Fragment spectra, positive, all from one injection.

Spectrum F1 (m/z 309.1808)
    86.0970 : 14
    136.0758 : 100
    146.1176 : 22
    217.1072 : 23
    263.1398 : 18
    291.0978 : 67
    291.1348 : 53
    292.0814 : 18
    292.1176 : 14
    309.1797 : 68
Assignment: C16H25N2O4+; most likely C16H24N2O4 as [M+H]+. No structure assigned. Retention time: 187 s.

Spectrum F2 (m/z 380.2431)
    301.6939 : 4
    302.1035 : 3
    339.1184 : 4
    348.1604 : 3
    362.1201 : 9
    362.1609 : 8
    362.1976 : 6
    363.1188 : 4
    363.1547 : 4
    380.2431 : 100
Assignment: No confident formula. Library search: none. Retention time: 188 s.

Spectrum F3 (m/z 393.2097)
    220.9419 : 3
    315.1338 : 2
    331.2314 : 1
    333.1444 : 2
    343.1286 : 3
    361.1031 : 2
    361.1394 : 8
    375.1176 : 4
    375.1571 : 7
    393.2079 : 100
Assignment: No confident formula. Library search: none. Retention time: 192 s.

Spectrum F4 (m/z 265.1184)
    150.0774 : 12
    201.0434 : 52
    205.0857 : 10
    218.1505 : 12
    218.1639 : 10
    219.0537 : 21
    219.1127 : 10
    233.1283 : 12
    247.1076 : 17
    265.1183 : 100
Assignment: Ion formula probably C13H17N2O4+. Confidence 0.79. Retention time: 193 s.
Annotated peaks: 150.0774 C5H12NO4+; 201.0434 C11H7NO3+•; 205.0857 C12H13O3+ (CH4N2O lost); 219.0537 C11H9NO4+•; 219.1127 C12H15N2O2+ (CH2O2 lost); 247.1076 C13H15N2O3+ (H2O lost); 265.1183 C13H17N2O4+ (precursor)

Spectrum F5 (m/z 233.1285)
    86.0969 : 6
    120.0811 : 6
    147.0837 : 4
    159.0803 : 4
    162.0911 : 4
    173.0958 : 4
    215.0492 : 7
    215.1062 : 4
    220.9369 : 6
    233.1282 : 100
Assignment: Composition C13H17N2O2+; not identified further. A better scan would help confirm this. Confidence 0.96. Retention time: 193 s.
Annotated peaks: 86.0969 C5H12N+; 120.0811 C8H10N+; 159.0803 C11H11O+ (C2H6N2O lost); 162.0911 C10H12NO+ (C3H5NO lost); 173.0958 C12H13O+ (CH4N2O lost); 233.1282 C13H17N2O2+ (precursor)

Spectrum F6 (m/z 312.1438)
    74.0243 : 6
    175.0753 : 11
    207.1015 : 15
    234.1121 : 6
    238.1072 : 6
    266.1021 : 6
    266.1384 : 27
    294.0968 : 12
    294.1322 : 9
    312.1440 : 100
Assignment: C15H22NO6+; most likely C15H21NO6 as [M+H]+. No structure assigned. Confidence 0.88. Retention time: 196 s.
Structure candidates for C15H21NO6 [M+H]+, most likely first: Domoic acid, CC(=CC=CC(C)C(=O)O)C1CNC(C(=O)O)C1CC(=O)O, p=0.21; not listed, p=0.79
Annotated peaks: 74.0243 C2H4NO2+; 175.0753 C11H11O2+; 207.1015 C12H15O3+; 234.1121 C13H16NO3+ (C2H6O3 lost); 238.1072 C12H16NO4+ (C3H6O2 lost); 266.1021 C13H16NO5+ (C2H6O lost); 266.1384 C14H20NO4+ (CH2O2 lost); 312.1440 C15H22NO6+ (precursor)

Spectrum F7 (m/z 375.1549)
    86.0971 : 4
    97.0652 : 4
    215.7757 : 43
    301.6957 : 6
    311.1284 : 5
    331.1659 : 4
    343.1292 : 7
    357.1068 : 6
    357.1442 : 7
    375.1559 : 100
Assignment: Neutral losses: H2O to 357.1442, CH4O to 343.1292. Low-mass fragments fit 97.0652 C6H9O+, 86.0971 C5H12N+. No confident formula. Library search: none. Retention time: 198 s.

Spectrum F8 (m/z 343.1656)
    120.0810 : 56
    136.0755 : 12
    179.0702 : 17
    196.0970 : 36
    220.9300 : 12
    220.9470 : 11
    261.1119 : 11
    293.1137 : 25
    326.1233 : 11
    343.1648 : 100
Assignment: Low-mass fragments fit 136.0755 C8H10NO+, 120.0810 C8H10N+. No confident formula. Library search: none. Retention time: 199 s.

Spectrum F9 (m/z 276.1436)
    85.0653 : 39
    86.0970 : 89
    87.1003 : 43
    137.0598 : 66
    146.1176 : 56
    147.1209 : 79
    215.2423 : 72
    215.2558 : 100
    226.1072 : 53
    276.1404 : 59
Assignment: Low-mass fragments fit 146.1176 C7H16NO2+, 86.0970 C5H12N+, 85.0653 C5H9O+. No confident formula. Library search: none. Retention time: 201 s.

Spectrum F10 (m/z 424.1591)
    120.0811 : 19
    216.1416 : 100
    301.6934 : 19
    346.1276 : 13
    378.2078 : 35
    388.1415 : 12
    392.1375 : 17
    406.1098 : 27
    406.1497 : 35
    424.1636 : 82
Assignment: Neutral losses: H2O to 406.1497. Low-mass fragments fit 120.0811 C8H10N+. No confident formula. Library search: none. Retention time: 201 s.

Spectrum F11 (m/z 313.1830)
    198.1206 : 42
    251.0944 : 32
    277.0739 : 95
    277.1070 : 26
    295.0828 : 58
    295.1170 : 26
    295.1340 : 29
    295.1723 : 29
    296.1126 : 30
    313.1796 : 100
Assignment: Neutral losses: H2O to 295.1723. No confident formula. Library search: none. Retention time: 205 s.

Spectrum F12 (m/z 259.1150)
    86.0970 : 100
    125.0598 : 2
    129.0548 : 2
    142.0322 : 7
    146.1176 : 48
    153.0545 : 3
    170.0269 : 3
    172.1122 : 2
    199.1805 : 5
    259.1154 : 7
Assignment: No confident formula. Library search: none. Retention time: 206 s.

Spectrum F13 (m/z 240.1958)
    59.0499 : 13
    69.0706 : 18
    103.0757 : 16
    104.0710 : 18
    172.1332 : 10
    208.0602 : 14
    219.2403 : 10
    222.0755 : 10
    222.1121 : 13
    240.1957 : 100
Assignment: C14H26NO2+; most likely C14H25NO2 as [M+H]+. No structure assigned. Retention time: 207 s.

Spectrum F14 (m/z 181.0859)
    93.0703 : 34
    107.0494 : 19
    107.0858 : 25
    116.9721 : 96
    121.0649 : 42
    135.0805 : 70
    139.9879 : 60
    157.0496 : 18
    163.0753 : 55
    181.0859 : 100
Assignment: Composition C10H13O3+; not identified further. Confidence 1.00. Retention time: 209 s.
Annotated peaks: 93.0703 C7H9+ (C3H4O3 lost); 107.0494 C7H7O+ (C3H6O2 lost); 107.0858 C8H11+ (C2H2O3 lost); 121.0649 C8H9O+ (C2H4O2 lost); 135.0805 C9H11O+ (CH2O2 lost); 163.0753 C10H11O2+ (H2O lost); 181.0859 C10H13O3+ (precursor)

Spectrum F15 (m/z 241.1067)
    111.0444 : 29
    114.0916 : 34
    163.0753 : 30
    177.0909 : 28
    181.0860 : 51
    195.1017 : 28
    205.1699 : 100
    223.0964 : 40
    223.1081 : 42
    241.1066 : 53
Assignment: C12H17O5+; most likely C12H16O5 as [M+H]+. No structure assigned. Confidence 0.85. Retention time: 213 s.
Annotated peaks: 111.0444 C6H7O2+; 163.0753 C10H11O2+ (C2H6O3 lost); 177.0909 C11H13O2+ (CH2O2 + H2O lost); 181.0860 C10H13O3+ (C2H4O2 lost); 195.1017 C11H15O3+ (CH2O2 lost); 223.0964 C12H15O4+ (H2O lost); 241.1066 C12H17O5+ (precursor)

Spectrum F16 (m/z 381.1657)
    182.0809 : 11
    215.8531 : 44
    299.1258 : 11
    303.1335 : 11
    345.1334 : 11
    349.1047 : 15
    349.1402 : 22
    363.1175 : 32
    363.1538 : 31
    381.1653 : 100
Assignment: C18H25N2O7+; most likely C18H24N2O7 as [M+H]+. No structure assigned. Confidence 0.82. Retention time: 213 s.
Annotated peaks: 182.0809 C9H12NO3+; 349.1402 C17H21N2O6+ (CH4O lost); 381.1653 C18H25N2O7+ (precursor)

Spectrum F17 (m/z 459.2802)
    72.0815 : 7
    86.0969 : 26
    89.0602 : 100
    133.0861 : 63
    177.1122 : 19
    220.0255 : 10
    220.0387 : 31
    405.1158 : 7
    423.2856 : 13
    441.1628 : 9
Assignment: Low-mass fragments fit 133.0861 C6H13O3+, 89.0602 C4H9O2+, 86.0969 C5H12N+. No confident formula. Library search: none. Retention time: 215 s.

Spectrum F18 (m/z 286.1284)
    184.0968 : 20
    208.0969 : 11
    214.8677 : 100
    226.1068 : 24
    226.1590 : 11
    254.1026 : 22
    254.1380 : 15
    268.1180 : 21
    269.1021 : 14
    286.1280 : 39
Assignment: Ion formula probably C13H20NO6+. Retention time: 216 s.

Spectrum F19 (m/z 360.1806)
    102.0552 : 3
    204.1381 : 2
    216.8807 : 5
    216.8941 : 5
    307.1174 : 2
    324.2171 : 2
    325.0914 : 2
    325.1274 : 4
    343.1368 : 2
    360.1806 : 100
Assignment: Low-mass fragments fit 102.0552 C4H8NO2+. No confident formula. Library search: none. Retention time: 217 s.

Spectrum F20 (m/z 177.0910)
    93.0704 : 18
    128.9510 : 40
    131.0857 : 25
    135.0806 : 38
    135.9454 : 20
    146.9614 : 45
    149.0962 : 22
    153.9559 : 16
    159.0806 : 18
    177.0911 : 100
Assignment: Composition C11H13O2+; not identified further. Confidence 0.99. Retention time: 219 s.
Annotated peaks: 93.0704 C7H9+ (C4H4O2 lost); 131.0857 C10H11+ (CH2O2 lost); 135.0806 C9H11O+ (C2H2O lost); 149.0962 C10H13O+ (CO lost); 159.0806 C11H11O+ (H2O lost); 177.0911 C11H13O2+ (precursor)

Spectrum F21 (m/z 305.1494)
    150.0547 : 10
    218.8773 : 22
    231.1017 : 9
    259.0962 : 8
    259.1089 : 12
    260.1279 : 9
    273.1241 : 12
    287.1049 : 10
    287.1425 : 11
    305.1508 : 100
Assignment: Ion formula probably C16H21N2O4+. Confidence 0.69. Retention time: 222 s.
Annotated peaks: 150.0547 C8H8NO2+; 231.1017 C14H15O3+ (C2H6N2O lost); 259.0962 C15H15O4+ (CH6N2 lost); 259.1089 C14H15N2O3+ (C2H6O lost); 260.1279 C15H18NO3+ (CH3NO lost); 273.1241 C15H17N2O3+ (CH4O lost); 305.1508 C16H21N2O4+ (precursor)

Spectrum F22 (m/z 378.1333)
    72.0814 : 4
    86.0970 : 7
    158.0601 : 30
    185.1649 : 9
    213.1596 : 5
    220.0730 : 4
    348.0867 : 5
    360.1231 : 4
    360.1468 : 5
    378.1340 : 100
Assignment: C22H20NO5+; most likely C22H19NO5 as [M+H]+. No structure assigned. Confidence 0.80. Retention time: 224 s.
Annotated peaks: 72.0814 C4H10N+; 158.0601 C10H8NO+; 220.0730 C12H12O4+•; 348.0867 C20H14NO5+ (C2H6 lost); 360.1231 C22H18NO4+ (H2O lost); 378.1340 C22H20NO5+ (precursor)

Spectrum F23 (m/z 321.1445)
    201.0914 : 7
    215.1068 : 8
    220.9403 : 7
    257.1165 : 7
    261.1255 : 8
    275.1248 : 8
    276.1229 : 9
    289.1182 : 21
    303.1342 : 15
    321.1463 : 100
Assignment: Composition C16H21N2O5+; not identified further. A better scan would help confirm this. Confidence 0.93. Retention time: 224 s.
Annotated peaks: 201.0914 C13H13O2+; 215.1068 C14H15O2+; 276.1229 C15H18NO4+ (CH3NO lost); 289.1182 C15H17N2O4+ (CH4O lost); 303.1342 C16H19N2O4+ (H2O lost); 321.1463 C16H21N2O5+ (precursor)

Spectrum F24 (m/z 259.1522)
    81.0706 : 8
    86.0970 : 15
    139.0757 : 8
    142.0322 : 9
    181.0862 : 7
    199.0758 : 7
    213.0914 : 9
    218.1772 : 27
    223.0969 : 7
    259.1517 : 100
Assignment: Low-mass fragments fit 86.0970 C5H12N+. No confident formula. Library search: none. Retention time: 225 s.

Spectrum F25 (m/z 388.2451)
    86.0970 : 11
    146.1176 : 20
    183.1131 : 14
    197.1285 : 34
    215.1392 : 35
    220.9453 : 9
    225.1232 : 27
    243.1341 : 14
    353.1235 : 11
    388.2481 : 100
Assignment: Low-mass fragments fit 146.1176 C7H16NO2+, 86.0970 C5H12N+. Candidate ion formulas, none certain: C18H34N3O6+ (62% of fragment height). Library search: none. Retention time: 226 s.

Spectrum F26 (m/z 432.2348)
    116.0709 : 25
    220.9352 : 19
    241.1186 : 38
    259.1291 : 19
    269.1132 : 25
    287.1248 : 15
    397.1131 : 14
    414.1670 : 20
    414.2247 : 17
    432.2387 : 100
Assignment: Neutral losses: H2O to 414.2247. Low-mass fragments fit 116.0709 C5H10NO2+. Candidate ion formulas, none certain: C19H34N3O8+ (59% of fragment height). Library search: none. Retention time: 228 s.

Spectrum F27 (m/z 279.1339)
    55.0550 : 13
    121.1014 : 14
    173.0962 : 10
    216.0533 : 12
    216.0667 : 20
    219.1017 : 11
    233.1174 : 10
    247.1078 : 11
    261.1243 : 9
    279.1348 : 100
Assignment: Ion formula probably C14H19N2O4+. Another ion of the same compound would help confirm this. Confidence 0.89. Retention time: 229 s.
Annotated peaks: 55.0550 C4H7+; 121.1014 C9H13+; 173.0962 C12H13O+; 216.0667 C12H10NO3+ (C2H9NO lost); 219.1017 C13H15O3+ (CH4N2O lost); 247.1078 C13H15N2O3+ (CH4O lost); 261.1243 C14H17N2O3+ (H2O lost); 279.1348 C14H19N2O4+ (precursor)

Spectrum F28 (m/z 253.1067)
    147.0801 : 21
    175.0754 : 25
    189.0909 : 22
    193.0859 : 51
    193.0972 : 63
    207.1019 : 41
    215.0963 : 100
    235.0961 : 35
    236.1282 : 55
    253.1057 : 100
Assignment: Neutral losses: H2O to 235.0961, CH2O2 to 207.1019, C2H4O2 to 193.0859, CH2O2 + H2O to 189.0909. No confident formula. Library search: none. Retention time: 230 s.

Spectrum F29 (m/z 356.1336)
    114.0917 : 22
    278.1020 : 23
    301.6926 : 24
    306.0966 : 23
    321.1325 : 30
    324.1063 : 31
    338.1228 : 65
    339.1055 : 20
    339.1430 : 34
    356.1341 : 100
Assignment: Low-mass fragments fit 114.0917 C6H12NO+. No confident formula. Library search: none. Retention time: 234 s.

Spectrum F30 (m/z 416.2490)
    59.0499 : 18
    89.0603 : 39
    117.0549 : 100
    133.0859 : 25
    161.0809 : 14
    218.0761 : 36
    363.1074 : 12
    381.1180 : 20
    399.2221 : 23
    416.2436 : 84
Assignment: Low-mass fragments fit 133.0859 C6H13O3+, 117.0549 C5H9O3+, 89.0603 C4H9O2+. No confident formula. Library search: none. Retention time: 235 s.

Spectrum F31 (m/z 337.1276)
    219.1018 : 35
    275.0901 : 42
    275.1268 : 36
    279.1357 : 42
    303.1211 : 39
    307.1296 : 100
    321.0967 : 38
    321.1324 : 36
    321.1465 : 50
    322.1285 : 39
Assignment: Ion formula probably C17H21O7+. Another ion of the same compound would help confirm this. Confidence 0.81. Retention time: 236 s.
Annotated peaks: 219.1018 C13H15O3+; 321.0967 C16H17O7+ (CH4 lost)

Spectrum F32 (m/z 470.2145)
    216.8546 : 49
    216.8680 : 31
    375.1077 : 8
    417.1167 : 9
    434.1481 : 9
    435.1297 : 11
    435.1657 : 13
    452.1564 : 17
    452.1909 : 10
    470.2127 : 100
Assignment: No confident formula. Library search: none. Retention time: 240 s.

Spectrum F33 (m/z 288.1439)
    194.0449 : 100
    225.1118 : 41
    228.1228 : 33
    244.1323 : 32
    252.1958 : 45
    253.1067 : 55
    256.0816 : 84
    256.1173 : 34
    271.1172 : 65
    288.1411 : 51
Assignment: Ion formula probably C13H22NO6+. A better scan would help confirm this. Confidence 0.81. Retention time: 241 s.
Annotated peaks: 225.1118 C12H17O4+ (CH5NO2 lost); 228.1228 C11H18NO4+ (C2H4O2 lost); 253.1067 C13H17O5+ (H2O + NH3 lost); 271.1172 C13H19O6+ (NH3 lost)

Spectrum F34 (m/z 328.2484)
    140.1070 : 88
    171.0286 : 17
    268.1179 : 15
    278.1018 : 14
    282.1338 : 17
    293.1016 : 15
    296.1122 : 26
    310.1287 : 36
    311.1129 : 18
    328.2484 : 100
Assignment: Low-mass fragments fit 140.1070 C8H14NO+. No confident formula. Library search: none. Retention time: 241 s.

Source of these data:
Source given for the study: Synechococcus and Environmental
MS platform: Q-Exactive HF
Preparation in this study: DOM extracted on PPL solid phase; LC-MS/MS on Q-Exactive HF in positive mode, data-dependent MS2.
Study design: An interlaboratory comparison of dissolved organic matter (DOM) samples analysed by LC-MS/MS in one lab. Samples include environmental and Synechococcus-derived DOM extracts, with dilution or mixing series, plus blanks and a QC mix.
This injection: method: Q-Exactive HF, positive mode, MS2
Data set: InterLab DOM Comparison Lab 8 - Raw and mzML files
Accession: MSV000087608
